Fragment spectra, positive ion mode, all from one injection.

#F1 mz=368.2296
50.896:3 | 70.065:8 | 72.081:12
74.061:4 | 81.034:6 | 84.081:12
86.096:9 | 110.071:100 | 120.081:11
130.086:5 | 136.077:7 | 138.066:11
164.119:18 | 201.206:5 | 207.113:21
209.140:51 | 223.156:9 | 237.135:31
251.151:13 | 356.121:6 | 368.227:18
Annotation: Likely formula C17H29N5O4 ([M+H]+, ion C17H30N5O4+). It comes off at 38 s.
Peak assignments: 368.227 C17H30N5O4+ precursor; 251.151 C12H19N4O2+ (loss of C5H11NO2); 237.135 C11H17N4O2+ (loss of C6H13NO2); 223.156 C11H19N4O+ (loss of C6H11NO3); 209.140 C10H17N4O+ (loss of C7H13NO3); 207.113 C11H15N2O2+ (loss of C6H15N3O2); 164.119 C9H14N3+; 138.066 C6H8N3O+; 136.077 C8H10NO+; 130.086 C6H12NO2+; 120.081 C8H10N+; 110.071 C5H8N3+; 86.096 C5H12N+; 84.081 C5H10N+; 81.034 C5H5O+; 74.061 C3H8NO+; 72.081 C4H10N+; 70.065 C4H8N+
Possible structures for C17H29N5O4 [M+H]+ (probability): CCC(C)C(NC(=O)C(NC(=O)C(N)Cc1cnc[nH]1)C(C)C)C(=O)O 17%; CC(C)CC(NC(=O)C(NC(=O)C(N)Cc1cnc[nH]1)C(C)C)C(=O)O 6%; not listed 77%

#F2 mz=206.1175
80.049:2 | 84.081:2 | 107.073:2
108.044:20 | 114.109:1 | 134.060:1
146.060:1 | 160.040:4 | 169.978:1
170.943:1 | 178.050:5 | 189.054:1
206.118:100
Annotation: Likely formula C12H15NO2 ([M+H]+, ion C12H16NO2+). It comes off at 39 s.
Peak assignments: 206.118 C12H16NO2+ precursor; 146.060 C9H8NO+ (loss of C3H8O); 134.060 C8H8NO+ (loss of C4H8O); 108.044 C6H6NO+ (loss of C6H10O); 107.073 C7H9N+•; 84.081 C5H10N+ (loss of C7H6O2); 80.049 C5H6N+ (loss of C7H10O2)
Possible structures (probability): Bucetin, CCOc1ccc(NC(=O)CC(C)O)cc1 as [M+H-H2O]+ 9%; 2-[(R)-hydroxy(pyridin-4-yl)methyl]cyclohexan-1-one, O=C1CCCCC1C(O)c1ccncc1 as [M+H]+ 5%; 6-amino-2-ethyl-2-methyl-3H-chromen-4-one, CCC1(C)CC(=O)c2cc(N)ccc2O1 as [M+H]+ 4%; not listed 82%

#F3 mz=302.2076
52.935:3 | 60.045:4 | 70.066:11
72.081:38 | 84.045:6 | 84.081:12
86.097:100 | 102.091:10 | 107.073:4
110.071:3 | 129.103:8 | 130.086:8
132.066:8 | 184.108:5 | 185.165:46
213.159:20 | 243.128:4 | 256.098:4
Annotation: Tentatively Ile-Val-Ala, CCC(C)C(N)C(=O)NC(C(=O)NC(C)C(=O)O)C(C)C or a related isomer (C14H27N3O4, [M+H]+). It comes off at 41 s.
Peak assignments: 213.159 C11H21N2O2+ (loss of C3H7NO2); 185.165 C10H21N2O+ (loss of C4H7NO3); 184.108 C8H14N3O2+ (loss of C6H14O2); 132.066 C5H10NO3+ (loss of C9H18N2O); 130.086 C6H12NO2+ (loss of C8H16N2O2); 129.103 C6H13N2O+ (loss of C8H15NO3); 102.091 C5H12NO+; 86.097 C5H12N+; 84.081 C5H10N+; 84.045 C4H6NO+; 72.081 C4H10N+; 70.066 C4H8N+
Possible structures for C14H27N3O4 [M+H]+ (probability): Ile-Val-Ala, CCC(C)C(N)C(=O)NC(C(=O)NC(C)C(=O)O)C(C)C 24%; Val-Ile-Ala, CCC(C)C(NC(=O)C(N)C(C)C)C(=O)NC(C)C(=O)O 4%; Leu-Val-Ala, CC(C)CC(N)C(=O)NC(C(=O)NC(C)C(=O)O)C(C)C 3%; not listed 69%

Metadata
Sample origin: Homo sapiens
MS platform: Q Exactive
Clinical group: rheumatoid arthritis
Time: day 0 of diet
Material: feces
Treatment: Rox diet
Study: Pilot Data - Human Rheumatoid arthritis
Tags: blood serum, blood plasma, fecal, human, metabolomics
